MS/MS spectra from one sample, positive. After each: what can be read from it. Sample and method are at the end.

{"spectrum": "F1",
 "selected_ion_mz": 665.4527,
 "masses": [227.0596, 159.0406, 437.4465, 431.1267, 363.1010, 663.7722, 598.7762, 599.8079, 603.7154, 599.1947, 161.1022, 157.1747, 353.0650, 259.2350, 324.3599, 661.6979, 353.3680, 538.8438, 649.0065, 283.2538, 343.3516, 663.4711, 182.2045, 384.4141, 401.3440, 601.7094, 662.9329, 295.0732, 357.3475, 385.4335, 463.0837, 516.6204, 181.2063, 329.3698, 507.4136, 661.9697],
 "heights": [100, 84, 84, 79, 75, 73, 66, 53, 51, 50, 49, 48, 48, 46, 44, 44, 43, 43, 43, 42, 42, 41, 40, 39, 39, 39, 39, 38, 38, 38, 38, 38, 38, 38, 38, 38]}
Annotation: Ion formula probably C42H64O4P+. The selected precursor is its M+2 isotope peak. Observed at 693 s.

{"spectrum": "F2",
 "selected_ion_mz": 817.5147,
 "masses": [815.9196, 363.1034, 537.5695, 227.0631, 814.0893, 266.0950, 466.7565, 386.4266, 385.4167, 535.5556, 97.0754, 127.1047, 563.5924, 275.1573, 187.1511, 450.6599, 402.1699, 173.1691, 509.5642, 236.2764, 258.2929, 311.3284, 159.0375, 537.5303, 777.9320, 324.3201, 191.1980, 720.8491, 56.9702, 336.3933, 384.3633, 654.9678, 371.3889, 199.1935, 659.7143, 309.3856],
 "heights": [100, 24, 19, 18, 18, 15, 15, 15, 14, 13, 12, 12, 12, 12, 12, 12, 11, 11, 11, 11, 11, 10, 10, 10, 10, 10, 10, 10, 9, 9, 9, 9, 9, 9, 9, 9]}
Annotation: Ion formula probably C46H73O12+. Another ion of the same compound would help confirm this. Some main peaks are unassigned, so the spectrum may be mixed. Observed at 732 s.

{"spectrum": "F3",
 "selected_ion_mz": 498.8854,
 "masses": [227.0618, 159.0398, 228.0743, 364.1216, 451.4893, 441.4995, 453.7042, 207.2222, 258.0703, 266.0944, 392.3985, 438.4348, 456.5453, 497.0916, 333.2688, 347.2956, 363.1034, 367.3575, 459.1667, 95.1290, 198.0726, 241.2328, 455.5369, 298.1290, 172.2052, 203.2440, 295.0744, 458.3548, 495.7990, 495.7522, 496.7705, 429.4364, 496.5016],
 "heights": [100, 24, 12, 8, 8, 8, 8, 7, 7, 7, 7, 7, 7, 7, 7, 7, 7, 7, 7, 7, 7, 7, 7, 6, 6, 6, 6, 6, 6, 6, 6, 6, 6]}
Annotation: Reads as inorganic or metal-containing ion. This scan alone may not settle the call. Observed at 747 s.

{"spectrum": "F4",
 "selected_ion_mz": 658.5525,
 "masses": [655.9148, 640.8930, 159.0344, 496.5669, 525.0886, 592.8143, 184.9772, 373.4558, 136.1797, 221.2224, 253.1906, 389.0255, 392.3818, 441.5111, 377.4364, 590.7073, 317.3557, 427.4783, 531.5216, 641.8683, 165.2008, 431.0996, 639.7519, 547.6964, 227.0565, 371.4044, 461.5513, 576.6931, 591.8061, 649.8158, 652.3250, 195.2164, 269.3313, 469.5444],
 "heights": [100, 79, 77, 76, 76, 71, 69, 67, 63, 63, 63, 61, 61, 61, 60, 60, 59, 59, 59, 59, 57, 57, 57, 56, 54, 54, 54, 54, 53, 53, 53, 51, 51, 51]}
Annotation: Ion formula probably C38H74NO7+. The selected precursor is its M+2 isotope peak. Observed at 742 s.

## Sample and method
Organism: Cyanobacteria
Mass spectrometer: maXis
Preparation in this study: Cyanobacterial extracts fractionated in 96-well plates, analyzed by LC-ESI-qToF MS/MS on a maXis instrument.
This injection: method: LC-ESI-qToF MS/MS, maXis
Project: Cyanobacteria
